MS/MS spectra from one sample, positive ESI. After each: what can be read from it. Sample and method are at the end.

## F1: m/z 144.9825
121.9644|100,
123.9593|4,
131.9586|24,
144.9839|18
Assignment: Likely inorganic or metal-containing ion. Confidence 0.80. Observed at 614 s.

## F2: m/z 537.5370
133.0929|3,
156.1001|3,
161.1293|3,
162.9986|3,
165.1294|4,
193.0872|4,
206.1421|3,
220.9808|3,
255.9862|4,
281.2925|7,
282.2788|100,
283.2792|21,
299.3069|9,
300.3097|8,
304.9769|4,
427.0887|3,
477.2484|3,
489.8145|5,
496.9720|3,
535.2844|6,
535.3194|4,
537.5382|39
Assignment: Tentatively N-[2-(hexadecanoylamino)ethyl]hexadecanamide, CCCCCCCCCCCCCCCC(=O)NCCNC(=O)CCCCCCCCCCCCCCC or a related isomer (C34H68N2O2, [M+H]+). Confidence 0.63. Observed at 625 s.
Ranked candidates for C34H68N2O2 [M+H]+: N-[2-(hexadecanoylamino)ethyl]hexadecanamide, CCCCCCCCCCCCCCCC(=O)NCCNC(=O)CCCCCCCCCCCCCCC (63%); other (37%)
Peaks: 282.2788 = C18H36NO+; 299.3069 = C18H39N2O+; 537.5382 = C34H69N2O2+ (precursor)

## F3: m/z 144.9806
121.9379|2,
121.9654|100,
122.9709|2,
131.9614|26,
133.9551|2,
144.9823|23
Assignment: Likely inorganic or metal-containing ion. Confidence 0.80. Observed at 621 s.

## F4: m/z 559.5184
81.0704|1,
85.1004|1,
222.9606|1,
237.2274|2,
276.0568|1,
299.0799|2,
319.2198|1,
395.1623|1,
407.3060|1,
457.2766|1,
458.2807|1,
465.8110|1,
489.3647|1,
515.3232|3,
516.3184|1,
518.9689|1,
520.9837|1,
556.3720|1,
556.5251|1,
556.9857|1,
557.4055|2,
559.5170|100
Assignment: Tentative composition C34H68N2NaO2+. Another ion of the same compound would help confirm this. Observed at 625 s.

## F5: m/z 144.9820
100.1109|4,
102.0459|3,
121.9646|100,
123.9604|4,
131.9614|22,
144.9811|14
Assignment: Likely inorganic or metal-containing ion. Confidence 0.80. Observed at 615 s.

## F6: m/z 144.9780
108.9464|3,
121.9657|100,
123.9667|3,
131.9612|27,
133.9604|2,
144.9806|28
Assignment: Likely inorganic or metal-containing ion. Confidence 0.80. Observed at 614 s.

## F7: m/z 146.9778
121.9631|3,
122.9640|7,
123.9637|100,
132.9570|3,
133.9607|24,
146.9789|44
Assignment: Likely inorganic or metal-containing ion. Confidence 0.80. Observed at 616 s.

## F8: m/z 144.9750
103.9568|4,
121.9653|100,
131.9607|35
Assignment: Likely inorganic or metal-containing ion. A better scan would help confirm this. Confidence 0.62. Observed at 622 s.

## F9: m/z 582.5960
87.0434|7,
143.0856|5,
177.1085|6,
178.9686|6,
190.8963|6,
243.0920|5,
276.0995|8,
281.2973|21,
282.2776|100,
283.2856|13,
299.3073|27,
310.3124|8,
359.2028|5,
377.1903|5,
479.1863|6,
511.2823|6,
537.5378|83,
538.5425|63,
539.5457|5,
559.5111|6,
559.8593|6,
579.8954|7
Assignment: Tentatively N-[2-(hexadecanoylamino)ethyl]octadecanamide, CCCCCCCCCCCCCCCCCC(=O)NCCNC(=O)CCCCCCCCCCCCCCC or a related isomer (C36H72N2O2, [M+NH4]+). A better scan would help confirm this. Confidence 0.56. Observed at 627 s.
Ranked candidates for C36H72N2O2 [M+NH4]+: N-[2-(hexadecanoylamino)ethyl]octadecanamide, CCCCCCCCCCCCCCCCCC(=O)NCCNC(=O)CCCCCCCCCCCCCCC (56%); other (44%)
Peaks: 87.0434 = C4H7O2+; 143.0856 = C11H11+; 282.2776 = C18H36NO+

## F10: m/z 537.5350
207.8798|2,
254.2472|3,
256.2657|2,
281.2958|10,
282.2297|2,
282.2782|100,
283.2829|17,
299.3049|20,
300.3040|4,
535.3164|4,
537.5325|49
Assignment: Tentatively N-[2-(hexadecanoylamino)ethyl]hexadecanamide, CCCCCCCCCCCCCCCC(=O)NCCNC(=O)CCCCCCCCCCCCCCC or a related isomer (C34H68N2O2, [M+H]+). Class: Fatty Acyls. A better scan would help confirm this. Confidence 0.63. Observed at 625 s.
Ranked candidates for C34H68N2O2 [M+H]+: N-[2-(hexadecanoylamino)ethyl]hexadecanamide, CCCCCCCCCCCCCCCC(=O)NCCNC(=O)CCCCCCCCCCCCCCC (63%); other (37%)
Peaks: 281.2958 = C18H37N2+; 282.2782 = C18H36NO+; 299.3049 = C18H39N2O+; 537.5325 = C34H69N2O2+ (precursor)

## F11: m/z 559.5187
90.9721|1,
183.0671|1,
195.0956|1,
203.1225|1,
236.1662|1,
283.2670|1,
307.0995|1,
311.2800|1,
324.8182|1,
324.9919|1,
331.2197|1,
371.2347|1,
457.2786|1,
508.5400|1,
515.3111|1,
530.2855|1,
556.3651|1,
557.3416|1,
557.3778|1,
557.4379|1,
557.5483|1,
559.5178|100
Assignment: Tentative composition C34H68N2NaO2+. Another ion of the same compound would help confirm this. Observed at 625 s.

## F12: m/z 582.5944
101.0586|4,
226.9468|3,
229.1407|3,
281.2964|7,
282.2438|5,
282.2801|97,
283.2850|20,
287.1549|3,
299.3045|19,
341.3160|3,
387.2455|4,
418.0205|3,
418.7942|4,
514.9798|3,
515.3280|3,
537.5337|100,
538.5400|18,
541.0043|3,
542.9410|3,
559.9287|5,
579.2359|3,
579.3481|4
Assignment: Likely N-[2-(hexadecanoylamino)ethyl]octadecanamide, CCCCCCCCCCCCCCCCCC(=O)NCCNC(=O)CCCCCCCCCCCCCCC or a close isomer (C36H72N2O2, [M+NH4]+). Confidence 0.72. Observed at 629 s.
Ranked candidates for C36H72N2O2 [M+NH4]+: N-[2-(hexadecanoylamino)ethyl]octadecanamide, CCCCCCCCCCCCCCCCCC(=O)NCCNC(=O)CCCCCCCCCCCCCCC (72%); other (28%)
Peaks: 282.2438 = C17H32NO2+; 282.2801 = C18H36NO+; 299.3045 = C18H39N2O+; 537.5337 = C34H69N2O2+ loss of C2H7N

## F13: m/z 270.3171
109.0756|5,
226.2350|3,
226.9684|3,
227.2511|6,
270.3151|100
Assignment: Tentative composition C18H40N+. A better scan would help confirm this. Observed at 612 s.

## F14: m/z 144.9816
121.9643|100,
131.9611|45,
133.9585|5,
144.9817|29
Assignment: Likely inorganic or metal-containing ion. Confidence 0.80. Observed at 611 s.

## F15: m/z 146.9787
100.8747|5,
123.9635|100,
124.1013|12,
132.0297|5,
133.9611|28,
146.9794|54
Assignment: Likely inorganic or metal-containing ion. Confidence 0.65. Observed at 612 s.

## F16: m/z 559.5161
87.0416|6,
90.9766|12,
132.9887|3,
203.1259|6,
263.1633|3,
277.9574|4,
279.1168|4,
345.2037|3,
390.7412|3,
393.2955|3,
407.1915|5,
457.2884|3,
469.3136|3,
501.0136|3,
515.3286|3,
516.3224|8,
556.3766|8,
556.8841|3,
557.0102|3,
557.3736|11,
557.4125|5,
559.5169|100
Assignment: Tentative composition C34H68N2NaO2+. Another ion of the same compound would help confirm this. Observed at 624 s.

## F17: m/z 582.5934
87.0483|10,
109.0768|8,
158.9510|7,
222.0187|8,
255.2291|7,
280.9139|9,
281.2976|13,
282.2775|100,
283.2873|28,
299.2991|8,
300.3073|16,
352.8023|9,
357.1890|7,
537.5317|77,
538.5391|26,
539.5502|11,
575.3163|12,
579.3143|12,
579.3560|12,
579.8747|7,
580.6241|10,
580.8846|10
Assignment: Tentatively N-[2-(hexadecanoylamino)ethyl]octadecanamide, CCCCCCCCCCCCCCCCCC(=O)NCCNC(=O)CCCCCCCCCCCCCCC or a related isomer (C36H72N2O2, [M+NH4]+). A better scan would help confirm this. Confidence 0.69. Observed at 627 s.
Ranked candidates for C36H72N2O2 [M+NH4]+: N-[2-(hexadecanoylamino)ethyl]octadecanamide, CCCCCCCCCCCCCCCCCC(=O)NCCNC(=O)CCCCCCCCCCCCCCC (69%); other (31%)
Peaks: 282.2775 = C18H36NO+; 537.5317 = C34H69N2O2+ loss of C2H7N; 539.5502 = C34H71N2O2+ loss of C2H5N

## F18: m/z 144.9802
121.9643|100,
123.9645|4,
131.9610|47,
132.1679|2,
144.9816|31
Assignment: Likely inorganic or metal-containing ion. A better scan would help confirm this. Confidence 0.60. Observed at 628 s.

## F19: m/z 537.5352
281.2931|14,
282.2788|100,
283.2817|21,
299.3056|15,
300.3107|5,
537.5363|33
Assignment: Tentatively N-[2-(hexadecanoylamino)ethyl]hexadecanamide, CCCCCCCCCCCCCCCC(=O)NCCNC(=O)CCCCCCCCCCCCCCC or a related isomer (C34H68N2O2, [M+H]+). Class: Fatty Acyls. Confidence 0.68. Observed at 626 s.
Ranked candidates for C34H68N2O2 [M+H]+: N-[2-(hexadecanoylamino)ethyl]hexadecanamide, CCCCCCCCCCCCCCCC(=O)NCCNC(=O)CCCCCCCCCCCCCCC (68%); other (32%)
Peaks: 281.2931 = C18H37N2+; 282.2788 = C18H36NO+; 299.3056 = C18H39N2O+; 537.5363 = C34H69N2O2+ (precursor)

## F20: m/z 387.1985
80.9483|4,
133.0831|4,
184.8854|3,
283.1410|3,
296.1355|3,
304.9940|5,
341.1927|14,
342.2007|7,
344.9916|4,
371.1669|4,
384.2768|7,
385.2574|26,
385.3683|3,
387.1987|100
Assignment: Precursor loses CH2O2 to 341.1927, C3H9NO2 to 296.1355. Observed at 627 s.

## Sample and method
Sample origin: Homo sapiens
Acquired on: maXis impact HD
Extract: 90% ethanol-water
Method: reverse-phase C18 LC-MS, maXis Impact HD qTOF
Material: stool (fecal swab)
Project: American Gut Phase 1 - Metabolomics
Keywords: human, stool, fecal, metabolome
